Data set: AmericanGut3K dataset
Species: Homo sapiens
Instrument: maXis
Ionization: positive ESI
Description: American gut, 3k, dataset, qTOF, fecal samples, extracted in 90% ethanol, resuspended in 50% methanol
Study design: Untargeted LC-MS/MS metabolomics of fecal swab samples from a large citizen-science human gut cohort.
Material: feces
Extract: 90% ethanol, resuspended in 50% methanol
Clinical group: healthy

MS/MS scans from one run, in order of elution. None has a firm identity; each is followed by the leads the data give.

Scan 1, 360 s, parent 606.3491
strong (>30%): 187.1520 229.1940 [C17H25+] 289.2160 [C19H29O2+] 529.2982 [C27H45O10+ (C2H7NO2 lost)] 603.4055
medium (5-30%): 123.1196 131.0863 [C10H11+] 133.0855 133.1037 145.1017 [C11H13+] 147.1186 159.1213 173.1366 177.1164 232.1392 247.2083 290.2216 349.2358 [C21H33O4+] 371.2251 [C16H35O9+] 409.2623 [C26H35NO3+•] 427.2518 [C19H39O10+] 469.2757 [C25H41O8+] 530.3033 549.2953 551.2776 604.0431 604.4166 606.3582
Which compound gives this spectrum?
Best ion formula, uncertain: C29H52NO12+. This scan alone may not settle the call.

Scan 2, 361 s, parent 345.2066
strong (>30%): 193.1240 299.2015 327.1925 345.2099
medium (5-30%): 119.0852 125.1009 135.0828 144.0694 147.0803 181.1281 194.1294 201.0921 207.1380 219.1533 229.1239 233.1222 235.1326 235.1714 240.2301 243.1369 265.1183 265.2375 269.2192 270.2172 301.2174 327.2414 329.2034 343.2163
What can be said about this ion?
Losses from the precursor: CO2 to 301.2174, CH2O2 to 299.2015. Small ions: 119.0852 C9H11+. No formula scored well. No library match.

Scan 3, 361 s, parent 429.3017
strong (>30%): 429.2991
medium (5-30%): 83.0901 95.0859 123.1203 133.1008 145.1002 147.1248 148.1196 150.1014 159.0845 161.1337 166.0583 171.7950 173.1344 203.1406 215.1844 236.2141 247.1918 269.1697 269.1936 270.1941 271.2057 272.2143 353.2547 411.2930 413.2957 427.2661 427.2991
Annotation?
Ion formula C27H41O4+; adduct and structure open. This scan alone may not settle the call.

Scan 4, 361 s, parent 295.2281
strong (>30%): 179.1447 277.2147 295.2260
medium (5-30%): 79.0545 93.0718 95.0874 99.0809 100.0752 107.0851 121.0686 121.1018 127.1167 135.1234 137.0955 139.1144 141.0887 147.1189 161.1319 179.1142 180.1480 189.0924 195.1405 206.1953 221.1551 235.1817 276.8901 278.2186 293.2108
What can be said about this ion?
Ion formula C18H31O3+; adduct and structure open.

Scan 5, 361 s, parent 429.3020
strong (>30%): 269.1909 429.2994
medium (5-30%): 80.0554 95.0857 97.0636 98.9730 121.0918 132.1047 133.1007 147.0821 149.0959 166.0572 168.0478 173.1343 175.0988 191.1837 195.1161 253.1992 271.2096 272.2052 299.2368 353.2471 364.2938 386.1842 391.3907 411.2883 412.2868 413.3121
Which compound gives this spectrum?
Ion formula C27H41O4+; adduct and structure open. This scan alone may not settle the call.

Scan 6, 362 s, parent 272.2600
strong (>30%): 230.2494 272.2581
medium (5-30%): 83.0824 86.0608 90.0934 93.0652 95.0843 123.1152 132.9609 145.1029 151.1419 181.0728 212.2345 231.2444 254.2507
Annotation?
Ion formula C16H34NO2+; adduct and structure open. This scan alone may not settle the call.

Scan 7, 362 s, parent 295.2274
strong (>30%): 99.0806 [C6H11O+] 179.1444 277.2138 [C18H29O2+ (H2O lost)]
medium (5-30%): 81.0694 [C6H9+] 93.0736 95.0841 107.0886 109.1057 121.1015 [C9H13+] 125.0953 [C8H13O+] 129.0795 135.1178 147.1108 149.1001 153.1251 161.0958 [C11H13O+] 161.1321 [C12H17+] 163.1448 177.1249 177.1703 180.1500 195.1379 [C12H19O2+] 217.2003 231.2071 235.1716 241.1835 278.2150 295.2275 [C18H31O3+ (precursor)]
Identity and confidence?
Ion formula C18H31O3+; adduct and structure open. This scan alone may not settle the call.

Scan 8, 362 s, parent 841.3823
strong (>30%): 841.3831 [C41H54N8NaO10+ (precursor)]
medium (5-30%): 133.0989 223.1500 [C6H19N6O3+] 279.2096 [C21H27+] 661.3178 719.3763 722.3434 781.3677 782.3649 838.4313 839.4042
weak (<5%): 165.0973 [C4H13N4O3+] 169.1012 [C13H13+] 198.1359 209.1384 339.2286 399.2518 400.2733 481.2533 601.2874 721.3343 779.3901 780.3961 783.3684 [C40H52N6NaO9+ (CH2N2O lost)] 837.3943 837.5332 839.4865 839.5663
Identity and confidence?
Best ion formula, uncertain: C41H54N8NaO10+. This scan alone may not settle the call.

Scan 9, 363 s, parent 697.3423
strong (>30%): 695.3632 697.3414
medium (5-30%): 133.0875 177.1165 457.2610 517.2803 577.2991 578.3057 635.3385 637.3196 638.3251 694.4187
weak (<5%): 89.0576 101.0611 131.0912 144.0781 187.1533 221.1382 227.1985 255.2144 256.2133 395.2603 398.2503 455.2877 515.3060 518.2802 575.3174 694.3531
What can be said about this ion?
Best ion formula, uncertain: C33H54NaO14+. This scan alone may not settle the call.

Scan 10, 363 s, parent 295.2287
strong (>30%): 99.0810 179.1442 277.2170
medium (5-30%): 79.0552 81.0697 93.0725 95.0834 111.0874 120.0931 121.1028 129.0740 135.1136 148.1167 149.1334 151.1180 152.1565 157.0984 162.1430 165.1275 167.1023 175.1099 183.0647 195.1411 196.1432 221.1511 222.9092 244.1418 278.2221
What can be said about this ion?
Ion formula C18H31O3+; adduct and structure open. This scan alone may not settle the call.

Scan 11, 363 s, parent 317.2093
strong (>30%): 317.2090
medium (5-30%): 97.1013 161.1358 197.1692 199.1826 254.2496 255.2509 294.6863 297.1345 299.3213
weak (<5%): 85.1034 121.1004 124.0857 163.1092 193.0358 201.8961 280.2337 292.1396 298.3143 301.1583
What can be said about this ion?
Best ion formula, uncertain: C20H29O3+. This scan alone may not settle the call.

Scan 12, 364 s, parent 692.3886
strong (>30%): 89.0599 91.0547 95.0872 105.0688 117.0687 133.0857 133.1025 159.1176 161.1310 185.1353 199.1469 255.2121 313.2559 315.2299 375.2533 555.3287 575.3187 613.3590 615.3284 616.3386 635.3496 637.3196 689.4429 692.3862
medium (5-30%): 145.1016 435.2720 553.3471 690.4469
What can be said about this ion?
Best ion formula, uncertain: C33H58NO14+. This scan alone may not settle the call.

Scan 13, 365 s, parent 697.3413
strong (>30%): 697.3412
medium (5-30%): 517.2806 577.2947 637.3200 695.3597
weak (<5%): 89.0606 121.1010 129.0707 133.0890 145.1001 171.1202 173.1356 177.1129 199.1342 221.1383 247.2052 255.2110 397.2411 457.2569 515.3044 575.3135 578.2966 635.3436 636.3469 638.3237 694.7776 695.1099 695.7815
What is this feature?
Best ion formula, uncertain: C33H54NaO14+. This scan alone may not settle the call.

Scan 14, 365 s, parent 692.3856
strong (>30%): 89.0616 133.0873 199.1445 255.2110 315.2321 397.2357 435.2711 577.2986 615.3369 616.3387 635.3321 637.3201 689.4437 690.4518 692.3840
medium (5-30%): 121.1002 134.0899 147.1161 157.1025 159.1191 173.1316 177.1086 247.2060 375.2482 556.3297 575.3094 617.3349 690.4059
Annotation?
Best ion formula, uncertain: C33H58NO14+.

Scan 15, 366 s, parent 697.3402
strong (>30%): 697.3403 [C33H54NaO14+ (precursor)]
medium (5-30%): 457.2602 517.2782 [C27H42NaO8+] 577.2974 637.3182 [C31H50NaO12+ (C2H4O2 lost)] 638.3228 [C31H51NaO12+•] 694.7733 695.1088 695.3621
weak (<5%): 87.0447 [C4H7O2+] 89.0612 133.0860 147.1200 159.1135 166.0889 177.1130 199.1502 243.1550 [C11H24NaO4+] 247.2065 [C17H27O+] 255.2123 395.2506 397.2354 [C23H34NaO4+] 451.2292 518.2827 [C27H43NaO8+•] 575.3167 635.3412 [C32H52NaO11+ (CH2O3 lost)] 694.3759 695.4434
Annotation?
Best ion formula, uncertain: C33H54NaO14+. This scan alone may not settle the call.

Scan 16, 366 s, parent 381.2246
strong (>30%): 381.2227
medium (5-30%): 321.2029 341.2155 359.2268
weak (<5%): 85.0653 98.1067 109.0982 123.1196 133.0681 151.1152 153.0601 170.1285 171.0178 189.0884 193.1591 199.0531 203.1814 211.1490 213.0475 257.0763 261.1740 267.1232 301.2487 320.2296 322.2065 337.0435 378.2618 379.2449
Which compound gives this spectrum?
Best ion formula, uncertain: C19H34NaO6+. This scan alone may not settle the call.

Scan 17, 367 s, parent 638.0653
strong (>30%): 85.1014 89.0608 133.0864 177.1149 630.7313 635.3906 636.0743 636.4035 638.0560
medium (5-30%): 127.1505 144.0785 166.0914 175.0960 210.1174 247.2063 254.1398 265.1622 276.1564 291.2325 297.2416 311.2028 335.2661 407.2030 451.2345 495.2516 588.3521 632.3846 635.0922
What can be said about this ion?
Small ions: 85.1014 C6H13+. No formula scored well. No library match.

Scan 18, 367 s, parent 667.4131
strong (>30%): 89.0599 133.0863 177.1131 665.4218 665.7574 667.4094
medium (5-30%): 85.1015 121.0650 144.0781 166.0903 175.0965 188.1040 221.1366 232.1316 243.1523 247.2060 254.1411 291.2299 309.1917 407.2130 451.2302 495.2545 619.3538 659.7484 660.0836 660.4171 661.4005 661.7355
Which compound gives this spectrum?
Small ions: 121.0650 C8H9O+, 89.0599 C4H9O2+, 85.1015 C6H13+. No formula scored well. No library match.

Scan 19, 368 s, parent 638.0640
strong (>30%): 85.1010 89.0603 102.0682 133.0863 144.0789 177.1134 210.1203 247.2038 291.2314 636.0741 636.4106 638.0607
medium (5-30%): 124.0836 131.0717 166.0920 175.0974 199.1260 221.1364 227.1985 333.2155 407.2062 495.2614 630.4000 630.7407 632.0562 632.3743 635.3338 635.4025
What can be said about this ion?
Small ions: 89.0603 C4H9O2+, 85.1010 C6H13+. No formula scored well. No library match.
